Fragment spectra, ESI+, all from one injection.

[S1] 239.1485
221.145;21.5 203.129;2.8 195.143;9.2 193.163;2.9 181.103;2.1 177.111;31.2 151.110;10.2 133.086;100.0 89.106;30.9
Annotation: Best ion formula, uncertain: C10H23O6+. Estimated probability 0.65. It comes off at 149 s.
Peaks: m/z 133.086 C6H13O3+; m/z 177.111 C8H17O4+
Ranked candidates for C10H22O6 [M+H]+: 0.31 pentaethylene glycol, OCCOCCOCCOCCOCCO; 0.69 other

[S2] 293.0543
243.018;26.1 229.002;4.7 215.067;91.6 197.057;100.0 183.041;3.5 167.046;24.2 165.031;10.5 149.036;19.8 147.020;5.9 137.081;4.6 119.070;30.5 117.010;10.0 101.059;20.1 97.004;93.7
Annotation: Reads as inorganic or metal-containing ion. This scan alone may not settle the call. Estimated probability 0.78. It comes off at 150 s.

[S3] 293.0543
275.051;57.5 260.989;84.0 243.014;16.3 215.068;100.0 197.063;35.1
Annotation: Reads as inorganic or metal-containing ion. This scan alone may not settle the call. Estimated probability 0.78. It comes off at 151 s.

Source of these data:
Sample origin: Homo sapiens
MS platform: LTQ Velos ETD
Method: LC-MS/MS lipidomics, positive mode
Material: blood plasma
Study: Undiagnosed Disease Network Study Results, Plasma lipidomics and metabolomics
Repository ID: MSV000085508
